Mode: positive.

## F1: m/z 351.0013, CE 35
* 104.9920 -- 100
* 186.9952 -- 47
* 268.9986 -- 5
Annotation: Probably not a sample metabolite as such: salt cluster ion, C8H12O8Na5+. Confidence 0.97. tR 7.6 min.

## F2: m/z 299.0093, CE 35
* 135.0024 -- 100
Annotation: Candidate ion formulas, none certain: C7H12N2O7PS+, score 0.41. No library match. tR 7.5 min.

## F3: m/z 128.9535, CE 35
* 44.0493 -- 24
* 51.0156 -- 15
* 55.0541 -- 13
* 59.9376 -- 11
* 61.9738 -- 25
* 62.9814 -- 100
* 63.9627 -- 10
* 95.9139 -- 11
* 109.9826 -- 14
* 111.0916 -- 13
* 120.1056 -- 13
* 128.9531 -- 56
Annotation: Formula: undetermined. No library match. tR 7.6 min.

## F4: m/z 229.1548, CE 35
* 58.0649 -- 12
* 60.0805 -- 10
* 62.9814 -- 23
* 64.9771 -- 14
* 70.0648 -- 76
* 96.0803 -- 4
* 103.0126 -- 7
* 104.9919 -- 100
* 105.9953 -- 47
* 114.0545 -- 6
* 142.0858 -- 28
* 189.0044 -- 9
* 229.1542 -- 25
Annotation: Composition C11H21N2O3+; not identified further. A better scan would help confirm this. Much of the strong signal is not assigned to this ion. tR 7.5 min.

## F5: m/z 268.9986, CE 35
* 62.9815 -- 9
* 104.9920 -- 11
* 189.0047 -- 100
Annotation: Probably not a sample metabolite as such: salt cluster ion, C6H9O6Na4+. A better scan would help confirm this. Confidence 0.95. tR 7.5 min.

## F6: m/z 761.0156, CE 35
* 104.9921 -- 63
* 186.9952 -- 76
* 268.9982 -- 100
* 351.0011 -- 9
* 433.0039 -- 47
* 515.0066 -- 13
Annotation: Probably not a sample metabolite as such: salt cluster ion, C18H27O18Na10+. Confidence 0.63. tR 7.5 min.

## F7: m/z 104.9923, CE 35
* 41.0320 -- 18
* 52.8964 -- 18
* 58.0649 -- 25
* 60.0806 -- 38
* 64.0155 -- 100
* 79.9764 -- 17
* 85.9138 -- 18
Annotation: Formula: undetermined. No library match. tR 7.5 min.

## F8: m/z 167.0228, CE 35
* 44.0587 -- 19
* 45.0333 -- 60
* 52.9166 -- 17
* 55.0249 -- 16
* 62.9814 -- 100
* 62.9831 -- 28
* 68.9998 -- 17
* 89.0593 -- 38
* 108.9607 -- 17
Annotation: By mass alone: 89.0593 C4H9O2+, 45.0333 C2H5O+. Formula: undetermined. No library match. tR 7.5 min.

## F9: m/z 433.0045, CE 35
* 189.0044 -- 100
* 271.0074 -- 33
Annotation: Probably not a sample metabolite as such: salt cluster ion, C10H15O10Na6+. A better scan would help confirm this. Confidence 0.85. tR 7.5 min.

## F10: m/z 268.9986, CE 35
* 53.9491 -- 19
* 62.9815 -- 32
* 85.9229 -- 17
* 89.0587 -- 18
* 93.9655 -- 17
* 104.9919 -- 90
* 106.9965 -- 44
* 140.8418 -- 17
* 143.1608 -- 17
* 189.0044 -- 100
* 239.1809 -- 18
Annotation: Probably not a sample metabolite as such: salt cluster ion, C6H9O6Na4+. A better scan would help confirm this. Confidence 0.95. tR 7.5 min.

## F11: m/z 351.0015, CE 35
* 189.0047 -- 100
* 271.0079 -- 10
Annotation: Probably not a sample metabolite as such: salt cluster ion, C8H12O8Na5+. A better scan would help confirm this. Confidence 0.79. tR 7.5 min.

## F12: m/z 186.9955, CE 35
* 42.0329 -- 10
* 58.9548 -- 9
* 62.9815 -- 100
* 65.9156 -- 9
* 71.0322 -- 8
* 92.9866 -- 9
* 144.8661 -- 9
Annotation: Reads as inorganic or metal-containing ion. Confidence 0.65. tR 7.5 min.

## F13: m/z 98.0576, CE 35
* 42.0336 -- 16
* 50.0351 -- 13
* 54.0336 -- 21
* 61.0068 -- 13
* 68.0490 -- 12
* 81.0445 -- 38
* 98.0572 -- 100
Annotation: Composition C3H9NNaO+; not identified further. This ion alone may not settle the call. tR 7.5 min.

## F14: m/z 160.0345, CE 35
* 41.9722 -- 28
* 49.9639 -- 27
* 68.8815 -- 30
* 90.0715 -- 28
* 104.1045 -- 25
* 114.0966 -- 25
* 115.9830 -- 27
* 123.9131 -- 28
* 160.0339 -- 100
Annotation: Reads as inorganic or metal-containing ion. Confidence 0.65. tR 7.5 min.

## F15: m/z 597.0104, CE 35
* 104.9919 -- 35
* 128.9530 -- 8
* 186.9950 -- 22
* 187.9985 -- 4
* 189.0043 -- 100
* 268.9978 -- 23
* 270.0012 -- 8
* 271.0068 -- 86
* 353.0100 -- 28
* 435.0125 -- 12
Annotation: Probably not a sample metabolite as such: salt cluster ion, C14H21O14Na8+. A better scan would help confirm this. Confidence 0.84. tR 7.5 min.

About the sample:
Sample origin: Homo sapiens
MS platform: Thermo Orbitrap Fusion Lumos Tribrid
Run details: method: HILIC positive; treatment: CD19 CAR T cell therapy; clinical group: leukemia, long-term responder to CD19 CAR T therapy; time: day 28 after CAR T infusion; material: bone marrow serum; sample source: Bone marrow serum
Title: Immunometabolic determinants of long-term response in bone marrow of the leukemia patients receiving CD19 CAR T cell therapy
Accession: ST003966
